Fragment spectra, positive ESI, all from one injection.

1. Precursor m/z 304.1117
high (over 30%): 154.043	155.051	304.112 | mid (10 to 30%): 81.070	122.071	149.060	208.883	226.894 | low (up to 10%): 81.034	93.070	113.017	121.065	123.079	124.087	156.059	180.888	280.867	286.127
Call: Ranked ion formulas (unconfirmed): C15H18N3O2S+, score 0.85. Top candidate: [M+H]+ of C15H17N3O2S. Assuming C15H18N3O2S+: main product ions: 156.059 C6H10N3S+, 154.043 C6H8N3S+, 149.060 C9H9O2+, 124.087 C6H10N3+, 122.071 C6H8N3+, 121.065 C8H9O+, 113.017 C4H5N2S+, 93.070 C7H9+, 81.070 C6H9+, 81.034 C5H5O+. Retention 0.8 min.

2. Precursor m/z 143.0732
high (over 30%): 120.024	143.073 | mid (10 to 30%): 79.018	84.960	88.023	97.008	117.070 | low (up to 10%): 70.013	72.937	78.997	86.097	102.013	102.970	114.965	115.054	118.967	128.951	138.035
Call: Small ions: 115.054 C9H7+. Retention 0.9 min.

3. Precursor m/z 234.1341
high (over 30%): 104.071 [C4H10NO2+] | mid (10 to 30%): 88.039 [C3H6NO2+]	202.107 [C9H16NO4+]	216.123 [C10H18NO4+] | low (up to 10%): 72.045 [C3H6NO+]	84.960	85.065 [C5H9O+]	87.044 [C4H7O2+]	95.049	98.024	103.075	113.060	116.034	124.076 [C7H10NO+]	130.050 [C5H8NO3+]	142.087	184.097 [C9H14NO3+]	198.113
Call: [M+H]+ of C10H19NO5; best candidate, uncertain: Methyl pantothenate, COC(=O)CCNC(=O)C(O)C(C)(C)CO. Likely class: Carboxylic acids and derivatives. (p = 0.65). Retention 0.9 min.
Ranked candidates for C10H19NO5 [M+H]+: Methyl pantothenate, COC(=O)CCNC(=O)C(O)C(C)(C)CO, p=65% | not listed, p=35%

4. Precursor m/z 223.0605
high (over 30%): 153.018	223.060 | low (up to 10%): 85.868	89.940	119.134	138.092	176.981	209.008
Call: Ranked ion formulas (unconfirmed): C11H11O5+, score 0.26. Retention 1.0 min.

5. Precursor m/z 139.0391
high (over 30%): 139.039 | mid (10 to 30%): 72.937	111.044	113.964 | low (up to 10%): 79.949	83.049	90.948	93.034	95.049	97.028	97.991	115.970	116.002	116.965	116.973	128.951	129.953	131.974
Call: Ion C7H7O3+, likely [M+H]+ of C7H6O3; structure open. Retention 1.0 min.

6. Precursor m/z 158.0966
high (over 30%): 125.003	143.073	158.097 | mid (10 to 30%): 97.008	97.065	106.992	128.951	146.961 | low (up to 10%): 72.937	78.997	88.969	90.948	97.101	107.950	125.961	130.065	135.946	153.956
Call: The ion is C11H12N+. May be an in-source fragment. Retention 1.0 min.

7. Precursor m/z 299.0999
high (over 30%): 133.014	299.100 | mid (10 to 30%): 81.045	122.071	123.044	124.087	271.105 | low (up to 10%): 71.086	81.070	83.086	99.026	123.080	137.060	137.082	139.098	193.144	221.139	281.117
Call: Losses from the precursor: CO to 271.105. Small ions: 139.098 C6H11N4+, 137.082 C6H9N4+, 124.087 C6H10N3+, 123.044 C7H7O2+, 122.071 C6H8N3+, 83.086 C6H11+, 81.070 C6H9+, 81.045 C4H5N2+, 71.086 C5H11+. Retention 1.1 min.

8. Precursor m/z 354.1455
high (over 30%): 130.065 [C9H8N+]	150.055 [C8H8NO2+]	152.071 [C8H10NO2+]	163.087 [C9H11N2O+]	225.087 [C10H13N2O4+]	275.118 [C18H15N2O+]	281.128 [C17H17N2O2+]	310.155 [C18H20N3O2+] | mid (10 to 30%): 98.097 [C6H12N+]	134.060 [C8H8NO+]	136.075 [C8H10NO+]	159.091 [C10H11N2+]	181.097 [C9H13N2O2+]	249.102 [C16H13N2O+]	263.118 [C17H15N2O+]	267.114 [C16H15N2O2+]	292.145 [C18H18N3O+]	293.129 [C18H17N2O2+]
Call: Ion C19H20N3O4+, likely [M+H]+ of C19H19N3O4; structure open. (p = 0.87). Retention 1.1 min.
Ranked candidates for C19H19N3O4 [M+H]+: Cc1ncc(CO)c(C2NC(C(=O)O)Cc3c2[nH]c2ccccc32)c1O, p=46% | Cc1ncc(CO)c(C=NC(Cc2c[nH]c3ccccc23)C(=O)O)c1O, p=9% | O=C(O)C1=CC(=CC=NC(Cc2c[nH]c3ccccc23)C(=O)O)CCN1, p=3% | not listed, p=42%

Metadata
Listed for the study as a whole: Homo sapiens, Solanum lycopersicum
Acquired on: Q Exactive
Group: mixture percent fecal 1_fecal 2_tomato_serum: 50_50_0_0
Material: mixture of extracts
Method: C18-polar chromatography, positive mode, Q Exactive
Extract: 70/30 methanol/water, SPE
Project: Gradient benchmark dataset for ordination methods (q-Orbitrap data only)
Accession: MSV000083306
